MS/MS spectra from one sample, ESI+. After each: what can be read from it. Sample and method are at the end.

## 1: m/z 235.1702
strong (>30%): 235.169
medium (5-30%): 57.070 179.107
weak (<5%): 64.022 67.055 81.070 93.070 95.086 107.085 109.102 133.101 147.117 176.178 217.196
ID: [M+H]+ of C15H22O2, probably 3,5-Ditert-butyl-4-hydroxybenzaldehyde, CC(C)(C)c1cc(C=O)cc(C(C)(C)C)c1O. (p = 0.84). It comes off at 11.1 min.
Candidates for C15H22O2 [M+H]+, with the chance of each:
- 3,5-Ditert-butyl-4-hydroxybenzaldehyde, CC(C)(C)c1cc(C=O)cc(C(C)(C)C)c1O, p=0.84
- 3,5-Di-tert-butylsalicylaldehyde, CC(C)(C)c1cc(C=O)c(O)c(C(C)(C)C)c1, p=0.06
- something else, p=0.10
Peak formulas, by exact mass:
- 57.070: C4H9+ (piece *C(C)(C)C)
- 67.055: C5H7+
- 81.070: C6H9+
- 93.070: C7H9+
- 95.086: C7H11+
- 107.085: C8H11+
- 109.102: C8H13+
- 133.101: C10H13+
- 147.117: C11H15+ (C4H8O2 lost)
- 179.107: C11H15O2+ (piece *c1cc(C=O)cc(C(C)(C)C)c1O)
- 235.169: precursor

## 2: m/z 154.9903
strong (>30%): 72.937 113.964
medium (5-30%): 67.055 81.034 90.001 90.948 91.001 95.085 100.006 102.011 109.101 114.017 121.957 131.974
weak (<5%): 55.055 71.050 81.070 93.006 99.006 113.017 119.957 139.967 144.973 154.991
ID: Reads as iron adduct ion (FeC4H7N2O+). (p = 0.86). It comes off at 11.0 min.

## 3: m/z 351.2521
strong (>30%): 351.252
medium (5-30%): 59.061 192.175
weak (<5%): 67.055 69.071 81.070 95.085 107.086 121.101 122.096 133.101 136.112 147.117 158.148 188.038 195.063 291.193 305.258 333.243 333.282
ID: Best ion formula, uncertain: C21H35O4+. This scan alone may not settle the call. It comes off at 11.0 min.

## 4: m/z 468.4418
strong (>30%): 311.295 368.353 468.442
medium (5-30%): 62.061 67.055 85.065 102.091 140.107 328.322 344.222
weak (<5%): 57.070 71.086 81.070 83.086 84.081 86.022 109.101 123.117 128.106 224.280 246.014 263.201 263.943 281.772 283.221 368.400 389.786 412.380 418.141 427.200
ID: Likely CCCCCCCCCCCCCCCCCC(=O)OCCN1C(C)(C)CC(O)CC1(C)C or a close isomer (C29H57NO3, [M+H]+). (p = 0.70). It comes off at 10.9 min.
Candidates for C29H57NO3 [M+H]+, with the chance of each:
- CCCCCCCCCCCCCCCCCC(=O)OCCN1C(C)(C)CC(O)CC1(C)C, p=0.70
- something else, p=0.30
Peak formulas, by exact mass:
- 57.070: C4H9+
- 62.061: C2H8NO+
- 67.055: C5H7+
- 81.070: C6H9+
- 83.086: C6H11+
- 85.065: C5H9O+
- 102.091: C5H12NO+
- 123.117: C9H15+
- 140.107: C8H14NO+
- 311.295: C20H39O2+
- 328.322: C20H42NO2+
- 368.353: C23H46NO2+
- 468.442: precursor

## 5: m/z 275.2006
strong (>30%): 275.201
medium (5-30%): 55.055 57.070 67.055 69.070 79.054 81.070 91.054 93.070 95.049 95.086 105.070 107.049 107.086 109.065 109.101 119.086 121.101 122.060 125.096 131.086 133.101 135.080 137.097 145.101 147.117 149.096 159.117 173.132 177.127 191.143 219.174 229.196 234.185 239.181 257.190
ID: Ion formula C18H27O2+; adduct and structure open. (p = 1.00). It comes off at 10.9 min.
Peak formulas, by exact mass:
- 55.055: C4H7+
- 57.070: C4H9+
- 67.055: C5H7+
- 69.070: C5H9+
- 79.054: C6H7+
- 81.070: C6H9+
- 91.054: C7H7+
- 93.070: C7H9+
- 95.049: C6H7O+
- 95.086: C7H11+
- 105.070: C8H9+
- 107.049: C7H7O+
- 107.086: C8H11+
- 109.065: C7H9O+
- 109.101: C8H13+
- 119.086: C9H11+
- 125.096: C8H13O+
- 131.086: C10H11+
- 133.101: C10H13+
- 135.080: C9H11O+
- 137.097: C9H13O+
- 145.101: C11H13+
- 147.117: C11H15+
- 149.096: C10H13O+
- 159.117: C12H15+
- 173.132: C13H17+
- 177.127: C12H17O+ (C6H10O lost)
- 191.143: C13H19O+ (C5H8O lost)
- 219.174: C15H23O+ (C3H4O lost)
- 239.181: C18H23+ (2 H2O lost)
- 257.190: C18H25O+ (H2O lost)
- 275.201: precursor

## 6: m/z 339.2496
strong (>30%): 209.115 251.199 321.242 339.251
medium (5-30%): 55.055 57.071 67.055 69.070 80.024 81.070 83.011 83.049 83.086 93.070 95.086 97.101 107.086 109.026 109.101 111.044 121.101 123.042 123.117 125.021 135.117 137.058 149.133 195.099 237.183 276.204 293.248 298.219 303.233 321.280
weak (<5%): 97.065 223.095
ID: Best ion formula, uncertain: C18H36NaO4+. Another ion of the same compound would help confirm this. (p = 0.51). It comes off at 11.0 min.
Peak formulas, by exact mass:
- 55.055: C4H7+
- 57.071: C4H9+
- 67.055: C5H7+
- 69.070: C5H9+
- 81.070: C6H9+
- 83.011: C2H4NaO2+
- 83.049: C5H7O+
- 83.086: C6H11+
- 93.070: C7H9+
- 95.086: C7H11+
- 97.065: C6H9O+
- 97.101: C7H13+
- 107.086: C8H11+
- 109.026: C4H6NaO2+
- 109.101: C8H13+
- 111.044: C6H7O2+
- 123.042: C5H8NaO2+
- 123.117: C9H15+
- 125.021: C4H6NaO3+
- 135.117: C10H15+
- 137.058: C6H10NaO2+
- 149.133: C11H17+
- 195.099: C9H16NaO3+
- 209.115: C10H18NaO3+
- 237.183: C13H26NaO2+
- 251.199: C14H28NaO2+ (C4H8O2 lost)
- 339.251: precursor

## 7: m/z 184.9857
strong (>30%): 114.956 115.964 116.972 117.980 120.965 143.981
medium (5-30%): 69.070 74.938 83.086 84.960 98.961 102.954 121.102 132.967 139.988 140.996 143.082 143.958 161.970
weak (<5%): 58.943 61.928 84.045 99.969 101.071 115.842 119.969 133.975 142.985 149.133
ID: Likely inorganic or metal-containing ion. (p = 0.80). It comes off at 10.9 min.

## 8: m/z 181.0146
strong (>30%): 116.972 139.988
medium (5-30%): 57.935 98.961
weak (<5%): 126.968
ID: Likely inorganic or metal-containing ion. (p = 0.80). It comes off at 11.0 min.

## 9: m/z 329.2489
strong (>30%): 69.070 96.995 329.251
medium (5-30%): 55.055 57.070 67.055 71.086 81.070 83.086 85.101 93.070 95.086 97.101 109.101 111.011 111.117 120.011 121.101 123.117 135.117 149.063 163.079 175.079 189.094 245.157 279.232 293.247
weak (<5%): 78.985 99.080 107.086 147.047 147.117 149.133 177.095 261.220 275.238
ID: Small ions: 135.117 C10H15+, 123.117 C9H15+, 111.117 C8H15+, 109.101 C8H13+, 107.086 C8H11+, 97.101 C7H13+, 95.086 C7H11+, 93.070 C7H9+, 85.101 C6H13+, 83.086 C6H11+, 81.070 C6H9+, 71.086 C5H11+, 69.070 C5H9+, 67.055 C5H7+, 57.070 C4H9+, 55.055 C4H7+. It comes off at 11.0 min.

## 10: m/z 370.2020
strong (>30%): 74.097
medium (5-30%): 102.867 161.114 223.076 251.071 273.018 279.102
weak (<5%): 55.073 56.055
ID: Best ion formula, uncertain: C22H28NO4+. This scan alone may not settle the call. (p = 0.78). It comes off at 11.0 min.
Peak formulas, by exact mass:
- 223.076: C15H11O2+

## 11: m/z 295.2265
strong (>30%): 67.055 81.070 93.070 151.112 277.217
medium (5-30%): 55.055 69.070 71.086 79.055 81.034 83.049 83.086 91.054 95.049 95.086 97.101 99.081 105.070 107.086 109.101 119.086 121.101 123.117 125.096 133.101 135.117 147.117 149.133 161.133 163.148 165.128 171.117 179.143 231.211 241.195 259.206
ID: Likely formula C18H30O3 ([M+H]+, ion C18H31O3+). Likely class: Fatty Acyls. (p = 0.99). It comes off at 11.0 min.
Peak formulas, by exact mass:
- 55.055: C4H7+
- 67.055: C5H7+
- 69.070: C5H9+
- 71.086: C5H11+
- 79.055: C6H7+
- 81.034: C5H5O+
- 81.070: C6H9+
- 83.049: C5H7O+
- 83.086: C6H11+
- 91.054: C7H7+
- 93.070: C7H9+
- 95.049: C6H7O+
- 95.086: C7H11+
- 97.101: C7H13+
- 99.081: C6H11O+
- 105.070: C8H9+
- 107.086: C8H11+
- 109.101: C8H13+
- 119.086: C9H11+
- 123.117: C9H15+
- 125.096: C8H13O+
- 133.101: C10H13+
- 135.117: C10H15+
- 147.117: C11H15+
- 149.133: C11H17+
- 151.112: C10H15O+
- 161.133: C12H17+
- 163.148: C12H19+
- 165.128: C11H17O+
- 179.143: C12H19O+
- 231.211: C17H27+ (CH2O2 + H2O lost)
- 241.195: C18H25+ (3 H2O lost)
- 259.206: C18H27O+ (2 H2O lost)
- 277.217: C18H29O2+ (H2O lost)

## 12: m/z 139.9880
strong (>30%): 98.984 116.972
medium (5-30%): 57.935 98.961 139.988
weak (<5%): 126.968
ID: Likely inorganic or metal-containing ion. (p = 0.80). It comes off at 10.9 min.

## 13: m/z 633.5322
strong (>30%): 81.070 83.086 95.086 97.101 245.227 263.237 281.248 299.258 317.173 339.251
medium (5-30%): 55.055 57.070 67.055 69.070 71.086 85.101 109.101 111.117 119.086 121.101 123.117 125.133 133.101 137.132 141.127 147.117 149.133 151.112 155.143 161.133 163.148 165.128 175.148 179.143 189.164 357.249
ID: Best ion formula, uncertain: C36H73O8+. (p = 0.82). It comes off at 10.8 min.
Peak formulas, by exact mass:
- 55.055: C4H7+
- 57.070: C4H9+
- 67.055: C5H7+
- 69.070: C5H9+
- 71.086: C5H11+
- 81.070: C6H9+
- 83.086: C6H11+
- 85.101: C6H13+
- 95.086: C7H11+
- 97.101: C7H13+
- 109.101: C8H13+
- 111.117: C8H15+
- 119.086: C9H11+
- 123.117: C9H15+
- 125.133: C9H17+
- 133.101: C10H13+
- 137.132: C10H17+
- 141.127: C9H17O+
- 147.117: C11H15+
- 149.133: C11H17+
- 151.112: C10H15O+
- 155.143: C10H19O+
- 161.133: C12H17+
- 163.148: C12H19+
- 165.128: C11H17O+
- 175.148: C13H19+
- 179.143: C12H19O+
- 189.164: C14H21+
- 245.227: C18H29+
- 263.237: C18H31O+
- 281.248: C18H33O2+
- 299.258: C18H35O3+

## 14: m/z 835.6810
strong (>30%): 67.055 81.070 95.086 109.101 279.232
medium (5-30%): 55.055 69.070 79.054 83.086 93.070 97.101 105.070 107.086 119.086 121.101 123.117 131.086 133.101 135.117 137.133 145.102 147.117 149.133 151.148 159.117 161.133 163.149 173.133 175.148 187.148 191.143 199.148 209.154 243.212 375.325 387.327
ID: Small ions: 173.133 C13H17+, 161.133 C12H17+, 159.117 C12H15+, 151.148 C11H19+, 149.133 C11H17+, 147.117 C11H15+, 145.102 C11H13+, 137.133 C10H17+, 135.117 C10H15+, 133.101 C10H13+, 131.086 C10H11+, 123.117 C9H15+, 119.086 C9H11+, 109.101 C8H13+, 107.086 C8H11+, 105.070 C8H9+, 97.101 C7H13+, 95.086 C7H11+, 93.070 C7H9+, 83.086 C6H11+, 81.070 C6H9+, 79.054 C6H7+, 69.070 C5H9+, 67.055 C5H7+, 55.055 C4H7+. It comes off at 11.1 min.

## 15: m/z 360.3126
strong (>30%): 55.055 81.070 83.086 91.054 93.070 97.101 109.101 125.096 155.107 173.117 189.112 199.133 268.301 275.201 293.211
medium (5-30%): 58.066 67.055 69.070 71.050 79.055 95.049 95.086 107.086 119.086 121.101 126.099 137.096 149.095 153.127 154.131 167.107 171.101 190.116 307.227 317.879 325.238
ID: Small ions: 173.117 C9H17O3+, 155.107 C9H15O2+, 137.096 C9H13O+, 125.096 C8H13O+, 119.086 C9H11+, 109.101 C8H13+, 107.086 C8H11+, 97.101 C7H13+, 95.086 C7H11+, 95.049 C6H7O+, 93.070 C7H9+, 91.054 C7H7+, 83.086 C6H11+, 81.070 C6H9+, 79.055 C6H7+, 71.050 C4H7O+, 69.070 C5H9+, 58.066 C3H8N+, 55.055 C4H7+. Commonly read as 91.054 (benzyl or tropylium), though other structures fit. It comes off at 10.8 min.

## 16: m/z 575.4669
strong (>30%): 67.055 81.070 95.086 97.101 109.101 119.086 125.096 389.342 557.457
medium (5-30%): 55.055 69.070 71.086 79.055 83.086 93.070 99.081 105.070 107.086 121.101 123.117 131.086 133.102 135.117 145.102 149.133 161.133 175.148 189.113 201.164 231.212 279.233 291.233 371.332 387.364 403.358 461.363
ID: Best ion formula, uncertain: C36H63O5+. This spectrum alone may not be enough to confirm it. (p = 0.67). It comes off at 11.1 min.
Peak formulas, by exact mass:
- 55.055: C4H7+
- 67.055: C5H7+
- 69.070: C5H9+
- 71.086: C5H11+
- 79.055: C6H7+
- 81.070: C6H9+
- 83.086: C6H11+
- 93.070: C7H9+
- 95.086: C7H11+
- 97.101: C7H13+
- 99.081: C6H11O+
- 105.070: C8H9+
- 107.086: C8H11+
- 109.101: C8H13+
- 119.086: C9H11+
- 123.117: C9H15+
- 125.096: C8H13O+
- 131.086: C10H11+
- 133.102: C10H13+
- 135.117: C10H15+
- 145.102: C11H13+
- 149.133: C11H17+
- 161.133: C12H17+
- 175.148: C13H19+
- 189.113: C9H17O4+
- 201.164: C15H21+
- 231.212: C17H27+
- 279.233: C18H31O2+
- 291.233: C19H31O2+
- 371.332: C26H43O+
- 389.342: C26H45O2+
- 403.358: C27H47O2+
- 461.363: C29H49O4+
- 557.457: C36H61O4+ (H2O lost)

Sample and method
MS platform: Q Exactive
Run details: material: Tomato; extract: methanol-water 1:1; method: reverse phase C18, positive ESI, Q Exactive
Study: Burger ingredients common human diet
Tags: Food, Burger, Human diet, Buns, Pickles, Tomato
